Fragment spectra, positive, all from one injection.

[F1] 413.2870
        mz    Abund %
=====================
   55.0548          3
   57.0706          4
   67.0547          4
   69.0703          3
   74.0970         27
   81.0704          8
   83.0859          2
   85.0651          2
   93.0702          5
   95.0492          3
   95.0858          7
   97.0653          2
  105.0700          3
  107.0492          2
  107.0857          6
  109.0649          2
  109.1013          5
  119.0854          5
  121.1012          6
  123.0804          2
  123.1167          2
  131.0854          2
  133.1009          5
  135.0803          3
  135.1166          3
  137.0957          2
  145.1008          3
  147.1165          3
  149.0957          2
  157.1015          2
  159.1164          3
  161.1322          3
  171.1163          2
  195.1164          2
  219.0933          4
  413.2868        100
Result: Ion C21H42NaO6+, likely [M+Na]+ of C21H42O6; structure open. Another ion of the same compound would help confirm this. Eluted at 371 s.
Peak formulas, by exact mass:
413.2868 precursor
171.1163 C13H15+
161.1322 C12H17+
157.1015 C12H13+
149.0957 C10H13O+
137.0957 C9H13O+
135.0803 C9H11O+
123.0804 C8H11O+
119.0854 C9H11+
109.1013 C8H13+
109.0649 C7H9O+
107.0857 C8H11+
107.0492 C7H7O+
105.0700 C8H9+
97.0653 C6H9O+
95.0858 C7H11+
95.0492 C6H7O+
93.0702 C7H9+
85.0651 C5H9O+
83.0859 C6H11+
81.0704 C6H9+
69.0703 C5H9+
67.0547 C5H7+
57.0706 C4H9+
55.0548 C4H7+

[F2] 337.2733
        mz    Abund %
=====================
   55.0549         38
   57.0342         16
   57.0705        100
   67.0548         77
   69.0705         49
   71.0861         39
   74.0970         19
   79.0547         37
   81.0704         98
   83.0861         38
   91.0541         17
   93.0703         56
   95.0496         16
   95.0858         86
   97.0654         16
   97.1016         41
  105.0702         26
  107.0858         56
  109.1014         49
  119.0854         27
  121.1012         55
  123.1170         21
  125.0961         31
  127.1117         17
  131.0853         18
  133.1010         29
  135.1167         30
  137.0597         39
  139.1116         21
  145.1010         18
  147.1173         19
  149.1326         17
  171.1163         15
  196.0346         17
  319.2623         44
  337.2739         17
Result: Tentatively the lipid MG 18:2 (C21H38O4, [M+H-H2O]+). Eluted at 371 s.
Peak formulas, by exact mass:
337.2739 precursor
171.1163 C13H15+ loss of C8H22O3
149.1326 C11H17+ loss of C10H20O3
139.1116 C9H15O+ loss of C12H22O2
137.0597 C8H9O2+
127.1117 C8H15O+
125.0961 C8H13O+
119.0854 C9H11+
109.1014 C8H13+
107.0858 C8H11+
105.0702 C8H9+
97.1016 C7H13+
97.0654 C6H9O+
95.0858 C7H11+
95.0496 C6H7O+
93.0703 C7H9+
91.0541 C7H7+
83.0861 C6H11+
81.0704 C6H9+
79.0547 C6H7+
71.0861 C5H11+
69.0705 C5H9+
67.0548 C5H7+
57.0705 C4H9+
57.0342 C3H5O+
55.0549 C4H7+

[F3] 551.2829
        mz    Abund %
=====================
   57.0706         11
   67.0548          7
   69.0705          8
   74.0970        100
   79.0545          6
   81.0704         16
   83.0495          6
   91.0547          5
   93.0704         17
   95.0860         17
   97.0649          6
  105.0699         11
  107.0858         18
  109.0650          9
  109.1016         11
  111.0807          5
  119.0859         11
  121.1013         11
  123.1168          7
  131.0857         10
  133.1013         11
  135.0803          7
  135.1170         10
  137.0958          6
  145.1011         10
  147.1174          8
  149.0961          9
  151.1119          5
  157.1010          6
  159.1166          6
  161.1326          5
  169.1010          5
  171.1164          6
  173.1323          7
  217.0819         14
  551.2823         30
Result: Ion C24H48KO11+, likely [M+K]+ of C24H48O11; structure open. Class: Carboxylic acids and derivatives. Another ion of the same compound would help confirm this. Eluted at 372 s.
Peak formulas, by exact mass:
551.2823 precursor
173.1323 C13H17+
171.1164 C13H15+
169.1010 C13H13+
161.1326 C12H17+
157.1010 C12H13+
151.1119 C10H15O+
149.0961 C10H13O+
137.0958 C9H13O+
135.0803 C9H11O+
119.0859 C9H11+
111.0807 C7H11O+
109.1016 C8H13+
109.0650 C7H9O+
107.0858 C8H11+
105.0699 C8H9+
97.0649 C6H9O+
95.0860 C7H11+
93.0704 C7H9+
91.0547 C7H7+
83.0495 C5H7O+
81.0704 C6H9+
79.0545 C6H7+
69.0705 C5H9+
67.0548 C5H7+
57.0706 C4H9+

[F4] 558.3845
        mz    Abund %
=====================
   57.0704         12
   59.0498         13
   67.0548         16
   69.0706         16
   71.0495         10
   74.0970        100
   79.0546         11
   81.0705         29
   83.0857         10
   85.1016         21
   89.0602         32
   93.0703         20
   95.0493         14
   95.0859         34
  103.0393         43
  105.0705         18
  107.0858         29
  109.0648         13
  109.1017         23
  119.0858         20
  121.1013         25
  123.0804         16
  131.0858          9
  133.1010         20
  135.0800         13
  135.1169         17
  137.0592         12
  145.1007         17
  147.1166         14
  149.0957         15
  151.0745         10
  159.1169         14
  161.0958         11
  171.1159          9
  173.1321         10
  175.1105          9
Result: By mass alone: 173.1321 C13H17+, 161.0958 C11H13O+, 123.0804 C8H11O+, 119.0858 C9H11+, 109.1017 C8H13+, 109.0648 C7H9O+, 107.0858 C8H11+, 103.0393 C4H7O3+, 95.0859 C7H11+, 95.0493 C6H7O+, 93.0703 C7H9+, 89.0602 C4H9O2+, 85.1016 C6H13+, 83.0857 C6H11+, 79.0546 C6H7+, 71.0495 C4H7O+, 57.0704 C4H9+. No formula scored well. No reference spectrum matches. Eluted at 372 s.

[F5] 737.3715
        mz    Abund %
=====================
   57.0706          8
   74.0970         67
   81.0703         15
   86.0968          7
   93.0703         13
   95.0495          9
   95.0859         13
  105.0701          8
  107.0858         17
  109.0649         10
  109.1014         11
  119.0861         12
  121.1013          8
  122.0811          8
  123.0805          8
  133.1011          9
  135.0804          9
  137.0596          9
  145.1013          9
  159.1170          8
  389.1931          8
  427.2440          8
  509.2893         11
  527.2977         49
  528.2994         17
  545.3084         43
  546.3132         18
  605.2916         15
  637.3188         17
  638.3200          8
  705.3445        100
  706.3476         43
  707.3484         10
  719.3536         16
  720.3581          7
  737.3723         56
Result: Ion formula probably C36H58NaO14+. Eluted at 373 s.
Peak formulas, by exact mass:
737.3723 precursor
705.3445 C35H54NaO13+ loss of CH4O
637.3188 C31H50NaO12+ loss of C5H8O2
545.3084 C29H46NaO8+ loss of C7H12O6
527.2977 C29H44NaO7+
509.2893 C29H42NaO6+
389.1931 C20H30NaO6+
137.0596 C8H9O2+
135.0804 C9H11O+
123.0805 C8H11O+
119.0861 C9H11+
109.1014 C8H13+
109.0649 C7H9O+
107.0858 C8H11+
105.0701 C8H9+
95.0859 C7H11+
95.0495 C6H7O+
93.0703 C7H9+
81.0703 C6H9+
57.0706 C4H9+

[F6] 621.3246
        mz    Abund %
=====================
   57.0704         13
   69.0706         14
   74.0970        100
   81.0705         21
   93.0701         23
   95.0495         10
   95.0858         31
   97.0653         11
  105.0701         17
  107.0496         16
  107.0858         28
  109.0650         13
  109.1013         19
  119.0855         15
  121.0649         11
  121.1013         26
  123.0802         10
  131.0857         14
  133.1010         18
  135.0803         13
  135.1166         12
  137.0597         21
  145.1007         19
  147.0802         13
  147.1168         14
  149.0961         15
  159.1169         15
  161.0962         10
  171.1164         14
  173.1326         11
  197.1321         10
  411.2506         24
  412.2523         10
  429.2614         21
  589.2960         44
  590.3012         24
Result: By mass alone: 173.1326 C13H17+, 149.0961 C10H13O+, 147.0802 C10H11O+, 135.0803 C9H11O+, 123.0802 C8H11O+, 121.0649 C8H9O+, 119.0855 C9H11+, 109.1013 C8H13+, 109.0650 C7H9O+, 107.0858 C8H11+, 107.0496 C7H7O+, 105.0701 C8H9+, 97.0653 C6H9O+, 95.0858 C7H11+, 95.0495 C6H7O+, 93.0701 C7H9+, 57.0704 C4H9+. No formula scored well. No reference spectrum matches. Eluted at 373 s.

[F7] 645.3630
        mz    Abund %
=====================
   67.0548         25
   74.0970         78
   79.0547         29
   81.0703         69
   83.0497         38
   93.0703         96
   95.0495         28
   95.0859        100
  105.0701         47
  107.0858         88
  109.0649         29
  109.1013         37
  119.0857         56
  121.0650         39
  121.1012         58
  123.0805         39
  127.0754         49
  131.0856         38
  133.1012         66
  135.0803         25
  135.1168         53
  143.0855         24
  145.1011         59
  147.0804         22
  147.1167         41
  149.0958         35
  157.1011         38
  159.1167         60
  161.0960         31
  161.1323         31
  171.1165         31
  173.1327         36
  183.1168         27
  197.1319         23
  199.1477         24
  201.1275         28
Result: By mass alone: 173.1327 C13H17+, 161.1323 C12H17+, 157.1011 C12H13+, 149.0958 C10H13O+, 143.0855 C11H11+, 135.0803 C9H11O+, 127.0754 C7H11O2+, 123.0805 C8H11O+, 121.0650 C8H9O+, 119.0857 C9H11+, 109.1013 C8H13+, 109.0649 C7H9O+, 107.0858 C8H11+, 105.0701 C8H9+, 95.0859 C7H11+, 95.0495 C6H7O+, 93.0703 C7H9+, 83.0497 C5H7O+, 81.0703 C6H9+, 79.0547 C6H7+. No formula scored well. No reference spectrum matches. Eluted at 373 s.

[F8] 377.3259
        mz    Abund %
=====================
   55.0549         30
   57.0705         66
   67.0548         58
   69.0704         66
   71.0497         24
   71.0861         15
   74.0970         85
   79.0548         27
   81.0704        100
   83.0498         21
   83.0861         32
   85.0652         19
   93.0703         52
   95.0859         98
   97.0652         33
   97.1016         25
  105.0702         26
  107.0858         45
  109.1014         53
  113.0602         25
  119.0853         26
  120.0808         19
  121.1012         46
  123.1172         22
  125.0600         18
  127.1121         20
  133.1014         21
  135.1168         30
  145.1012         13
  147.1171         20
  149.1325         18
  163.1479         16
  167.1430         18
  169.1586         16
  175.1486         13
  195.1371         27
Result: By mass alone: 169.1586 C11H21O+, 167.1430 C11H19O+, 163.1479 C12H19+, 149.1325 C11H17+, 127.1121 C8H15O+, 125.0600 C7H9O2+, 120.0808 C8H10N+, 119.0853 C9H11+, 113.0602 C6H9O2+, 109.1014 C8H13+, 107.0858 C8H11+, 105.0702 C8H9+, 97.1016 C7H13+, 97.0652 C6H9O+, 95.0859 C7H11+, 93.0703 C7H9+, 85.0652 C5H9O+, 81.0704 C6H9+. No formula scored well. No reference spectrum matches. Eluted at 373 s.

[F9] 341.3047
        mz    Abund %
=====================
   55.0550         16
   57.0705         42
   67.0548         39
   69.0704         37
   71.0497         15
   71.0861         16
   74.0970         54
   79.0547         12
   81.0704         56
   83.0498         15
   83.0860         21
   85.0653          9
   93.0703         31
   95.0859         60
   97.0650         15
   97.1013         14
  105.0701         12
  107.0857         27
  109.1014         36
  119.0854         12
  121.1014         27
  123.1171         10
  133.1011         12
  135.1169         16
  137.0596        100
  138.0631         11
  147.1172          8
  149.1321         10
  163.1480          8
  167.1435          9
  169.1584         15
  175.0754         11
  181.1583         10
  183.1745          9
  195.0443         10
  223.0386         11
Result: Ion C21H41O3+, likely [M+H]+ of C21H40O3; structure open. Eluted at 373 s.
Peak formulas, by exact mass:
183.1745 C12H23O+ loss of C9H18O2
181.1583 C12H21O+ loss of C9H20O2
169.1584 C11H21O+ loss of C10H20O2
167.1435 C11H19O+ loss of C10H22O2
163.1480 C12H19+ loss of C9H22O3
149.1321 C11H17+ loss of C10H24O3
119.0854 C9H11+
109.1014 C8H13+
107.0857 C8H11+
105.0701 C8H9+
97.1013 C7H13+
97.0650 C6H9O+
95.0859 C7H11+
93.0703 C7H9+
85.0653 C5H9O+
83.0860 C6H11+
83.0498 C5H7O+
81.0704 C6H9+
79.0547 C6H7+
71.0861 C5H11+
71.0497 C4H7O+
69.0704 C5H9+
67.0548 C5H7+
57.0705 C4H9+
55.0550 C4H7+

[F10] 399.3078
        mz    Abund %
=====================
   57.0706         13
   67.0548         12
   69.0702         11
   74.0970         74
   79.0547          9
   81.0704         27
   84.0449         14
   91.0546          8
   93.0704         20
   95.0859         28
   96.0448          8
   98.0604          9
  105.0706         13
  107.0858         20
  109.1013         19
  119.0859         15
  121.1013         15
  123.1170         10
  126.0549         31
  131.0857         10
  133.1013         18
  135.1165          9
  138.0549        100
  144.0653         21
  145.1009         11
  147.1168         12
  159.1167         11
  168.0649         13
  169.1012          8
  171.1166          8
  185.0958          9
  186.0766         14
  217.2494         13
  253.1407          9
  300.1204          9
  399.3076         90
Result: Ion formula probably C21H44NaO5+. Another ion of the same compound would help confirm this. Eluted at 374 s.

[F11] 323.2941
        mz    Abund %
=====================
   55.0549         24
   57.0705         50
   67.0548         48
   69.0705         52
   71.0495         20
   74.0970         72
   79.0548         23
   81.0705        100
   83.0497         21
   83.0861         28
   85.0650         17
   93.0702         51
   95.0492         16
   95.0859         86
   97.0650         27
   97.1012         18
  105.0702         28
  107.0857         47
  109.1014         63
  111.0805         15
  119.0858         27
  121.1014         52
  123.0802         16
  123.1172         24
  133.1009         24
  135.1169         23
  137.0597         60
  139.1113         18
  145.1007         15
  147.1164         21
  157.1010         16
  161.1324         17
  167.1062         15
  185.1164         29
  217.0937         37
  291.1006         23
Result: By mass alone: 123.0802 C8H11O+, 119.0858 C9H11+, 111.0805 C7H11O+, 109.1014 C8H13+, 107.0857 C8H11+, 105.0702 C8H9+, 97.1012 C7H13+, 97.0650 C6H9O+, 95.0859 C7H11+, 95.0492 C6H7O+, 93.0702 C7H9+, 85.0650 C5H9O+, 71.0495 C4H7O+. No formula scored well. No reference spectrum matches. Eluted at 374 s.

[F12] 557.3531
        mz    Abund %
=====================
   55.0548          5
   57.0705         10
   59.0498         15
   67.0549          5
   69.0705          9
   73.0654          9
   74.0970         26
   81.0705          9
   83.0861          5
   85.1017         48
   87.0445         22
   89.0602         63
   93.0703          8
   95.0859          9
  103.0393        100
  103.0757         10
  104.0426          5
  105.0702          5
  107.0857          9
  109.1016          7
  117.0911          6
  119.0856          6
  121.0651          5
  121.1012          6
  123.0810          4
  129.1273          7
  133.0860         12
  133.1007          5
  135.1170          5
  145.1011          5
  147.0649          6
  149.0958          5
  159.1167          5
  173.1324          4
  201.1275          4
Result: Ion formula probably C26H53O12+. Class: Carboxylic acids and derivatives. Eluted at 374 s.
Possible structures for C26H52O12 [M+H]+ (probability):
CCCCCCOCCOCCOCCOCCOCCOCCOCCOCCOCCOCC(=O)O 0.10
not listed 0.90
Peak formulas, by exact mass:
201.1275 C14H17O+
173.1324 C13H17+
149.0958 C10H13O+
147.0649 C6H11O4+
129.1273 C8H17O+
123.0810 C8H11O+
121.0651 C8H9O+
119.0856 C9H11+
117.0911 C6H13O2+
109.1016 C8H13+
107.0857 C8H11+
105.0702 C8H9+
103.0757 C5H11O2+
103.0393 C4H7O3+
95.0859 C7H11+
93.0703 C7H9+
89.0602 C4H9O2+
87.0445 C4H7O2+
85.1017 C6H13+
83.0861 C6H11+
81.0705 C6H9+
73.0654 C4H9O+
69.0705 C5H9+
67.0549 C5H7+
59.0498 C3H7O+
57.0705 C4H9+
55.0548 C4H7+

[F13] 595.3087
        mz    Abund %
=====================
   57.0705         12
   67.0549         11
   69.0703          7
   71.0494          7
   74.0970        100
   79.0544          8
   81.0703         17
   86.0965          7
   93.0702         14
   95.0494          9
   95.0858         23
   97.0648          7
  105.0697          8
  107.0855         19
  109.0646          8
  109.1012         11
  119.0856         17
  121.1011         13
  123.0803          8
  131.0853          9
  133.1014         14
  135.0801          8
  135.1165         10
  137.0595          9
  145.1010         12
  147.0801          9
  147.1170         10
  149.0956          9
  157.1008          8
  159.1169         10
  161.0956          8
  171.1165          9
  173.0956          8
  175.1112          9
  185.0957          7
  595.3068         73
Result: Ion C26H52KO12+, likely [M+K]+ of C26H52O12; structure open. Another ion of the same compound would help confirm this. Eluted at 374 s.
Peak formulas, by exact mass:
595.3068 precursor
185.0957 C13H13O+
175.1112 C12H15O+
173.0956 C12H13O+
171.1165 C13H15+
161.0956 C11H13O+
157.1008 C12H13+
149.0956 C10H13O+
147.0801 C10H11O+
137.0595 C8H9O2+
135.0801 C9H11O+
123.0803 C8H11O+
119.0856 C9H11+
109.1012 C8H13+
109.0646 C7H9O+
107.0855 C8H11+
105.0697 C8H9+
97.0648 C6H9O+
95.0858 C7H11+
95.0494 C6H7O+
93.0702 C7H9+
81.0703 C6H9+
79.0544 C6H7+
71.0494 C4H7O+
69.0703 C5H9+
67.0549 C5H7+
57.0705 C4H9+

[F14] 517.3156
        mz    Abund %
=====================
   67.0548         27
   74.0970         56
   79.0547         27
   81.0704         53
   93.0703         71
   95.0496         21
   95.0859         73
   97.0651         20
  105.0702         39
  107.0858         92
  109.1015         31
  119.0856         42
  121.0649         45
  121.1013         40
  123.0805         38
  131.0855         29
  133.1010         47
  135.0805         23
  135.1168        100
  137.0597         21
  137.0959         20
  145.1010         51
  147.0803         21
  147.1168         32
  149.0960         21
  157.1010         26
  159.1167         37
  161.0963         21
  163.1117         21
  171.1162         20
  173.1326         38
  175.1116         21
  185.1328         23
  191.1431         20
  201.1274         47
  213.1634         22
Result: Ion formula probably C30H45O7+. Eluted at 374 s.
Peak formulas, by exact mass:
213.1634 C16H21+
201.1274 C14H17O+
191.1431 C13H19O+
185.1328 C14H17+
175.1116 C12H15O+
173.1326 C13H17+
171.1162 C13H15+
163.1117 C11H15O+
161.0963 C11H13O+
157.1010 C12H13+
149.0960 C10H13O+
147.0803 C10H11O+
137.0959 C9H13O+
137.0597 C8H9O2+
135.0805 C9H11O+
123.0805 C8H11O+
121.0649 C8H9O+
119.0856 C9H11+
109.1015 C8H13+
107.0858 C8H11+
105.0702 C8H9+
97.0651 C6H9O+
95.0859 C7H11+
95.0496 C6H7O+
93.0703 C7H9+
81.0704 C6H9+
79.0547 C6H7+
67.0548 C5H7+

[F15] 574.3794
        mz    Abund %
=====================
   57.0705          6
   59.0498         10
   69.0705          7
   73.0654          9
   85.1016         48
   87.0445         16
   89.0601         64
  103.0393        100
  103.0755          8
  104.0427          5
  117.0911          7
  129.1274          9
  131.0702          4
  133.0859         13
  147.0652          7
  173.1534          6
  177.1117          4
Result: [M+NH4]+ of C26H52O12; a weak lead is CCCCCCOCCOCCOCCOCCOCCOCCOCCOCCOCCOCC(=O)O or something close to it. Eluted at 375 s.
Possible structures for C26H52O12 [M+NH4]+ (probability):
CCCCCCOCCOCCOCCOCCOCCOCCOCCOCCOCCOCC(=O)O 0.42
not listed 0.58
Peak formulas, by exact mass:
177.1117 C8H17O4+
173.1534 C10H21O2+
147.0652 C6H11O4+
131.0702 C6H11O3+
129.1274 C8H17O+
117.0911 C6H13O2+
103.0755 C5H11O2+
103.0393 C4H7O3+
89.0601 C4H9O2+
87.0445 C4H7O2+
85.1016 C6H13+
73.0654 C4H9O+
69.0705 C5H9+
59.0498 C3H7O+
57.0705 C4H9+

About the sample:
Source given for the study: environmental samples
MS platform: Q Exactive HF
Preparation in this study: Soil extracts analysed by LC-MS/MS on a Q Exactive HF in positive mode.
Setting: forest
Method: positive mode LC-MS/MS, Q Exactive HF
Material: forest soil
Data set: Tuebingen Forest Soil Meta-Metabolome
